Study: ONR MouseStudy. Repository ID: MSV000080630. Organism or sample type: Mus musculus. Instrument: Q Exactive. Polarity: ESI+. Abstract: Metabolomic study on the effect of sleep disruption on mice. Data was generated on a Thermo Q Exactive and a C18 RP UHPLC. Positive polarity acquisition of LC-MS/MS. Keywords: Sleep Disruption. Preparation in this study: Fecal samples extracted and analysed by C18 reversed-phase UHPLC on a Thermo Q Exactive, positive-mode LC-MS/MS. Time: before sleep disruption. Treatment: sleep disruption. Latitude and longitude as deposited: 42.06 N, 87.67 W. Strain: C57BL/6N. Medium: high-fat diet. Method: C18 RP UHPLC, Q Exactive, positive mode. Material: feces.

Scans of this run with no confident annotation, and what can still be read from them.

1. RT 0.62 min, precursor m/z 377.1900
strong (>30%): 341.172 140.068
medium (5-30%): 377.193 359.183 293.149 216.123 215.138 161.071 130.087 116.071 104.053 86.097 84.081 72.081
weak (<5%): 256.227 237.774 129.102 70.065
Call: By mass alone: 116.071 C5H10NO2+, 86.097 C5H12N+, 84.081 C5H10N+, 72.081 C4H10N+.

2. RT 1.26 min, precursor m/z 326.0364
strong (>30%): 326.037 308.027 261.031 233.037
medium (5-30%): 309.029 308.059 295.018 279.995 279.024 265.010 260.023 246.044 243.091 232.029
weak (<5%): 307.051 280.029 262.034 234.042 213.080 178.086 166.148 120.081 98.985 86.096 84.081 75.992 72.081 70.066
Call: Likely Urothion, CSc1c(C(O)CO)sc2nc3nc(N)[nH]c(=O)c3nc12 (C11H11N5O3S2, [M+H]+). Likely class: Pteridines and derivatives.
Structure candidates for C11H11N5O3S2 [M+H]+, most likely first: 0.76 Urothion, CSc1c(C(O)CO)sc2nc3nc(N)[nH]c(=O)c3nc12; 0.24 something else
Annotated peaks: 70.066 C4H8N+; 120.081 C8H10N+; 232.029 C9H6N5OS+ loss of C2H6O2S; 246.044 C10H8N5OS+ loss of CH4O2S; 260.023 C10H6N5O2S+ loss of CH6OS; 279.995 C9H6N5O2S2+ loss of C2H6O; 308.027 C11H10N5O2S2+ loss of H2O; 326.037 C11H12N5O3S2+ precursor

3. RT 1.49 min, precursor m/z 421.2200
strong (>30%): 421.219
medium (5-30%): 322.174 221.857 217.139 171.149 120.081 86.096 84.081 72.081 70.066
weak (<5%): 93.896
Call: By mass alone: 120.081 C8H10N+, 86.096 C5H12N+, 84.081 C5H10N+, 72.081 C4H10N+, 70.066 C4H8N+.

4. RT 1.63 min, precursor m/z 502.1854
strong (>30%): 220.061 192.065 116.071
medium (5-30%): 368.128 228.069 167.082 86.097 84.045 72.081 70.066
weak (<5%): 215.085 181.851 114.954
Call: By mass alone: 116.071 C5H10NO2+, 86.097 C5H12N+, 84.045 C4H6NO+, 72.081 C4H10N+, 70.066 C4H8N+.

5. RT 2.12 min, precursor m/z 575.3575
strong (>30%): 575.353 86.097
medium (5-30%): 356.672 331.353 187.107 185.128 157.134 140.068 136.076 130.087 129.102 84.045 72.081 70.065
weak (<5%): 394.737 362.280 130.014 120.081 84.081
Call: By mass alone: 130.087 C6H12NO2+, 120.081 C8H10N+, 86.097 C5H12N+, 84.081 C5H10N+, 84.045 C4H6NO+, 72.081 C4H10N+, 70.065 C4H8N+.

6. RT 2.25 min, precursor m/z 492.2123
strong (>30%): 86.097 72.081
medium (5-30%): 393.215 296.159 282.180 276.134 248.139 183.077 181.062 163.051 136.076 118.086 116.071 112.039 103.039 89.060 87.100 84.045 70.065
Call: Formula candidates: C27H30N3O6+, score 0.38. By mass alone: 118.086 C5H12NO2+, 116.071 C5H10NO2+, 112.039 C5H6NO2+, 103.039 C4H7O3+, 89.060 C4H9O2+, 86.097 C5H12N+, 84.045 C4H6NO+, 72.081 C4H10N+, 70.065 C4H8N+.

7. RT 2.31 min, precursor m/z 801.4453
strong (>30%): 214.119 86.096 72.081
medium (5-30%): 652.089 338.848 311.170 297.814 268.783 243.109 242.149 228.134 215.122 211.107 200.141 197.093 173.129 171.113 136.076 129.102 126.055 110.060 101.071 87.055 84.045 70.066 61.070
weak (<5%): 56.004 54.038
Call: By mass alone: 101.071 C4H9N2O+, 87.055 C3H7N2O+, 86.096 C5H12N+, 84.045 C4H6NO+, 72.081 C4H10N+, 70.066 C4H8N+.

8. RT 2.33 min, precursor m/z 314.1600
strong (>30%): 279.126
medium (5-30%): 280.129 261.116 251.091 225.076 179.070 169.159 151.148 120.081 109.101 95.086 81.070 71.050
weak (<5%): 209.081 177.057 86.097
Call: By mass alone: 151.148 C11H19+, 120.081 C8H10N+, 109.101 C8H13+, 95.086 C7H11+, 81.070 C6H9+.
